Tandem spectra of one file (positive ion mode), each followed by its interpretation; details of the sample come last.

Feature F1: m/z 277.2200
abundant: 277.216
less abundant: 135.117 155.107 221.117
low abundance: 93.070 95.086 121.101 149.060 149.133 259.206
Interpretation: No annotation. tR 11.2 min.

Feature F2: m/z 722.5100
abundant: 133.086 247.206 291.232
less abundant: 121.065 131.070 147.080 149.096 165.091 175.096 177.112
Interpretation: Tentatively CCCCCCCCCc1ccc(OCCOCCOCCOCCOCCOCCOCCOCCOCCOCCOCCO)cc1 or a related isomer (C37H68O12, [M+NH4]+). tR 11.2 min.
Peak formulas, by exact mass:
  121.065 = C8H9O+
  131.070 = C6H11O3+
  133.086 = C6H13O3+
  147.080 = C10H11O+
  149.096 = C10H13O+
  165.091 = C10H13O2+
  175.096 = C8H15O4+
  177.112 = C8H17O4+
  247.206 = C17H27O+
  291.232 = C19H31O2+
Candidates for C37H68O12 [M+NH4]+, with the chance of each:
  0.22 CCCCCCCCCc1ccc(OCCOCCOCCOCCOCCOCCOCCOCCOCCOCCOCCO)cc1
  0.05 CCCCCCC(C)(C)c1ccc(OCCOCCOCCOCCOCCOCCOCCOCCOCCOCCOCCO)cc1
  0.05 CCC(C)CCC(CC)c1ccc(OCCOCCOCCOCCOCCOCCOCCOCCOCCOCCOCCO)cc1
  0.04 CCCCCC(C)(CC)c1ccc(OCCOCCOCCOCCOCCOCCOCCOCCOCCOCCOCCO)cc1
  0.64 not listed

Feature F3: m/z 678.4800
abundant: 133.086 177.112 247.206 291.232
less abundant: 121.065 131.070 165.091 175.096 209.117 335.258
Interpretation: Tentatively CCCCCCCCCc1ccc(OCCOCCOCCOCCOCCOCCOCCOCCOCCOCCO)cc1 or a related isomer (C35H64O11, [M+NH4]+). tR 11.3 min.
Peak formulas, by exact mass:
  121.065 = C8H9O+
  131.070 = C6H11O3+
  133.086 = C6H13O3+
  165.091 = C10H13O2+
  175.096 = C8H15O4+
  177.112 = C8H17O4+
  209.117 = C12H17O3+
  247.206 = C17H27O+
  291.232 = C19H31O2+
  335.258 = C21H35O3+
Candidates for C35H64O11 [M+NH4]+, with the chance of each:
  0.18 CCCCCCCCCc1ccc(OCCOCCOCCOCCOCCOCCOCCOCCOCCOCCO)cc1
  0.06 CC(C)CC(C)CC(C)c1ccc(OCCOCCOCCOCCOCCOCCOCCOCCOCCOCCO)cc1
  0.06 CCC(C)CCC(CC)c1ccc(OCCOCCOCCOCCOCCOCCOCCOCCOCCOCCO)cc1
  0.04 CCCCCCC(C)(C)c1ccc(OCCOCCOCCOCCOCCOCCOCCOCCOCCOCCO)cc1
  0.03 CC(C)CCCCCCc1ccc(OCCOCCOCCOCCOCCOCCOCCOCCOCCOCCO)cc1
  0.63 not listed

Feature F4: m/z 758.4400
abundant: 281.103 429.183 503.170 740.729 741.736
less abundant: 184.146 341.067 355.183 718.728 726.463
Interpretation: Reads as siloxane background ion. A better scan would help confirm this. tR 11.3 min.

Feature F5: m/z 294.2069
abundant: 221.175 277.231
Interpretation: Tentative composition C17H28NO3+. Some main peaks are unassigned, so the spectrum may be mixed. tR 11.4 min.

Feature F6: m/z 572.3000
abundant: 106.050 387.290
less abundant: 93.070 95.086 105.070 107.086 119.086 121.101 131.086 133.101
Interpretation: Likely the lipid LPS 22:5 (C28H46NO9P, [M+H]+). tR 11.6 min.
Peak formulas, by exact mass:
  93.070 = C7H9+
  95.086 = C7H11+
  105.070 = C8H9+
  106.050 = C3H8NO3+
  107.086 = C8H11+
  119.086 = C9H11+
  121.101 = C9H13+
  131.086 = C10H11+
  133.101 = C10H13+
  387.290 = C25H39O3+

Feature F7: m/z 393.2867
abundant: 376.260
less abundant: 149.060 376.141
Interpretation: Ranked ion formulas (unconfirmed): C21H37N4O3+ 0.84. If right, neutral C21H36N4O3, [M+H]+. If C21H37N4O3+: fragment formulas: 376.260 C21H34N3O3+, 149.060 C9H9O2+. Mass differences fit NH3 to 376.260. tR 11.7 min.

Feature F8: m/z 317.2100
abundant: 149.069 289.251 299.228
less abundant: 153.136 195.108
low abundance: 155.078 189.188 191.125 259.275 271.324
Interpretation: Ion formula C20H29O3+; adduct and structure open. A better scan would help confirm this. Some main peaks are unassigned, so the spectrum may be mixed. tR 11.7 min.

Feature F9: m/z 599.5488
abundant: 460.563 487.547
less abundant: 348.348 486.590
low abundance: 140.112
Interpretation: Reads as inorganic or metal-containing ion. tR 11.8 min.

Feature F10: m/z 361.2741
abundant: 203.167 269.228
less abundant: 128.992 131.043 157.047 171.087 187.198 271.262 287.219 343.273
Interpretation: Tentative composition C23H37O3+. Some main peaks are unassigned, so the spectrum may be mixed. tR 12.0 min.

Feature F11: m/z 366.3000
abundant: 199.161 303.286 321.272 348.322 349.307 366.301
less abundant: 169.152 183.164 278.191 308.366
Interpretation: Tentative composition C22H40NO3+. A better scan would help confirm this. Some main peaks are unassigned, so the spectrum may be mixed. tR 12.1 min.

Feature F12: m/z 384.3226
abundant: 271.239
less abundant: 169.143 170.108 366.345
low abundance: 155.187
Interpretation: Ranked ion formulas (unconfirmed): C21H42N3O3+ 0.14. tR 12.1 min.

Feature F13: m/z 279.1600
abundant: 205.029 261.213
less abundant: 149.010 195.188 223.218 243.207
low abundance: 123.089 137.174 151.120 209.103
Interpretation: Ion formula C16H23O4+; adduct and structure open. A better scan would help confirm this. Some main peaks are unassigned, so the spectrum may be mixed. tR 12.3 min.

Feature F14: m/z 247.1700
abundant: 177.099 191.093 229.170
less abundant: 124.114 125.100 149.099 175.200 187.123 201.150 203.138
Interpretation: Ion formula C16H23O2+; adduct and structure open. A better scan would help confirm this. Some main peaks are unassigned, so the spectrum may be mixed. tR 12.5 min.

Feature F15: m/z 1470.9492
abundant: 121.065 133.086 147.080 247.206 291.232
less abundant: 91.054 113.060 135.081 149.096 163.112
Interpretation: By mass alone: 91.054 C7H7+. tR 12.6 min.

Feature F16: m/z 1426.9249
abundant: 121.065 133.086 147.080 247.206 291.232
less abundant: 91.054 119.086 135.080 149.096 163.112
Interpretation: By mass alone: 119.086 C9H11+, 91.054 C7H7+. tR 12.7 min.

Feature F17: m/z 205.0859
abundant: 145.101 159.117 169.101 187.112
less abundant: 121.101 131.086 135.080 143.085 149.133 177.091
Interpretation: Tentative composition C12H13O3+. tR 12.8 min.
Peak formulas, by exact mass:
  121.101 = C9H13+ (loss of C3O3)
  131.086 = C10H11+ (loss of C2H2O3)
  135.080 = C9H11O+ (loss of C3H2O2)
  143.085 = C11H11+ (loss of CH2O3)
  177.091 = C11H13O2+ (loss of CO)

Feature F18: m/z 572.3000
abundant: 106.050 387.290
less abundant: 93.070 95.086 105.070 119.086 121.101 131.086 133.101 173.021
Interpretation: Likely the lipid LPS 22:5 (C28H46NO9P, [M+H]+). tR 12.8 min.
Peak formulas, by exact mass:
  93.070 = C7H9+
  95.086 = C7H11+
  105.070 = C8H9+
  106.050 = C3H8NO3+
  119.086 = C9H11+
  121.101 = C9H13+
  131.086 = C10H11+
  133.101 = C10H13+
  173.021 = C3H10O6P+
  387.290 = C25H39O3+

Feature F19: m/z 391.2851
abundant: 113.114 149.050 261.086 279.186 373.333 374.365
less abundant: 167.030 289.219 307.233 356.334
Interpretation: Tentative composition C24H39O4+. A better scan would help confirm this. Some main peaks are unassigned, so the spectrum may be mixed. tR 12.9 min.

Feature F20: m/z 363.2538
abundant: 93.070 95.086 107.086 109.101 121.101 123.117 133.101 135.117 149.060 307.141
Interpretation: Tentative composition C22H35O4+. tR 13.0 min.
Peak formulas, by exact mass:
  93.070 = C7H9+
  95.086 = C7H11+
  107.086 = C8H11+
  109.101 = C8H13+
  121.101 = C9H13+
  123.117 = C9H15+
  133.101 = C10H13+
  135.117 = C10H15+
  149.060 = C9H9O2+

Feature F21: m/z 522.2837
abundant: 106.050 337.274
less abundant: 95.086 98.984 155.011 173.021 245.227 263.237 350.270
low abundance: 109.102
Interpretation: Likely the lipid LPS 18:2 (C24H44NO9P, [M+H]+). tR 13.0 min.
Peak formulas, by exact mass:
  95.086 = C7H11+
  98.984 = H4O4P+
  106.050 = C3H8NO3+
  155.011 = C3H8O5P+
  173.021 = C3H10O6P+
  245.227 = C18H29+
  263.237 = C18H31O+
  337.274 = C21H37O3+
  350.270 = C21H36NO3+

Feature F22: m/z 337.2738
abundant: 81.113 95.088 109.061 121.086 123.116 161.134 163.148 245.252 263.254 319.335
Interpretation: Tentative composition C21H37O3+. Some main peaks are unassigned, so the spectrum may be mixed. tR 13.1 min.

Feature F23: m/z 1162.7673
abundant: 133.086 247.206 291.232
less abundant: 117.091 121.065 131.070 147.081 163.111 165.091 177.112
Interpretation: Tentatively CCCCCCCCCc1ccc(OCCOCCOCCOCCOCCOCCOCCOCCOCCOCCOCCOCCOCCOCCOCCOCCOCCOCCOCCOCCOCCO)cc1 or a related isomer (C57H108O22, [M+NH4]+). tR 13.4 min.
Peak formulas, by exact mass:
  117.091 = C6H13O2+
  121.065 = C8H9O+
  131.070 = C6H11O3+
  133.086 = C6H13O3+
  147.081 = C10H11O+
  163.111 = C11H15O+
  165.091 = C10H13O2+
  177.112 = C8H17O4+
  247.206 = C17H27O+
  291.232 = C19H31O2+
Candidates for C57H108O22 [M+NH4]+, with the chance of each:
  0.43 CCCCCCCCCc1ccc(OCCOCCOCCOCCOCCOCCOCCOCCOCCOCCOCCOCCOCCOCCOCCOCCOCCOCCOCCOCCOCCO)cc1
  0.57 not listed

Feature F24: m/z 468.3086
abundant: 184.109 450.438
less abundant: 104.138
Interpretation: Tentative composition C22H47NO7P+. Some main peaks are unassigned, so the spectrum may be mixed. tR 13.5 min.

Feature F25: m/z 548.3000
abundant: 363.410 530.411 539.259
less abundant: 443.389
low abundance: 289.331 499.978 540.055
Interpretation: Tentative composition C26H47NO9P+. A better scan would help confirm this. Some main peaks are unassigned, so the spectrum may be mixed. tR 13.6 min.

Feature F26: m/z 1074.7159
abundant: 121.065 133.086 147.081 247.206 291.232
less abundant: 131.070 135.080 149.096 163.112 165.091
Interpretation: Tentative composition C53H104NO20+. tR 13.6 min.
Peak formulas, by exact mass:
  121.065 = C8H9O+
  131.070 = C6H11O3+
  133.086 = C6H13O3+
  135.080 = C9H11O+
  147.081 = C10H11O+
  149.096 = C10H13O+
  163.112 = C11H15O+
  165.091 = C10H13O2+
  247.206 = C17H27O+
  291.232 = C19H31O2+
Candidates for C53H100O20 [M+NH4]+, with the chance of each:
  0.26 CCCCCCCCCc1ccc(OCCOCCOCCOCCOCCOCCOCCOCCOCCOCCOCCOCCOCCOCCOCCOCCOCCOCCOCCO)cc1
  0.74 not listed

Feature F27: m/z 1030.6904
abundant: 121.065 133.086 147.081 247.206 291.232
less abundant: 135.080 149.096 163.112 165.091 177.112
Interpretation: Tentative composition C51H100NO19+. tR 13.7 min.
Peak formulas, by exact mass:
  121.065 = C8H9O+
  133.086 = C6H13O3+
  135.080 = C9H11O+
  147.081 = C10H11O+
  149.096 = C10H13O+
  163.112 = C11H15O+
  165.091 = C10H13O2+
  177.112 = C8H17O4+
  247.206 = C17H27O+
  291.232 = C19H31O2+
Candidates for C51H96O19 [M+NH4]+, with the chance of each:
  0.39 CCCCCCCCCc1ccc(OCCOCCOCCOCCOCCOCCOCCOCCOCCOCCOCCOCCOCCOCCOCCOCCOCCOCCO)cc1
  0.61 not listed

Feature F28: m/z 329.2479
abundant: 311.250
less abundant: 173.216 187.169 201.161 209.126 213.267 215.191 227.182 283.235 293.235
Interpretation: Ion formula C22H33O2+; adduct and structure open. A better scan would help confirm this. Some main peaks are unassigned, so the spectrum may be mixed. tR 13.7 min.

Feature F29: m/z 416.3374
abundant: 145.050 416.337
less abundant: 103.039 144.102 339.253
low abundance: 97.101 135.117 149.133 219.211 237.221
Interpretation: Likely the lipid CAR 16:0;O (C23H45NO5, [M+H]+). tR 13.7 min.
Peak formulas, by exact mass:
  97.101 = C7H13+
  103.039 = C4H7O3+
  135.117 = C10H15+
  144.102 = C7H14NO2+
  145.050 = C6H9O4+
  149.133 = C11H17+
  219.211 = C16H27+
  237.221 = C16H29O+
  339.253 = C20H35O4+ (loss of C3H11NO)
  416.337 = C23H46NO5+ (precursor)

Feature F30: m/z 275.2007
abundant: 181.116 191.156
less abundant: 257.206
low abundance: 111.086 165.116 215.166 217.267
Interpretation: Ion formula C18H27O2+; adduct and structure open. A better scan would help confirm this. Some main peaks are unassigned, so the spectrum may be mixed. tR 14.0 min.

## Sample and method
Organism: Mus musculus; MERS coronavirus
Mass spectrometer: LTQ Orbitrap Velos
Preparation in this study: MPLEx chloroform/methanol extraction of lung homogenate; lipid (organic) phase analysed by LC-MS/MS on an LTQ Orbitrap Velos, positive mode, HSS T3 column.
Sample metadata: material: lung; time: day 2; treatment: icMERS-CoV MA1 infection, 5x10^4 pfu; method: lipidomics LC-MS/MS positive mode, LTQ Orbitrap Velos, HSS T3; dose: 5x10^4 pfu; strain: C57BL/6J-hDPP4
Data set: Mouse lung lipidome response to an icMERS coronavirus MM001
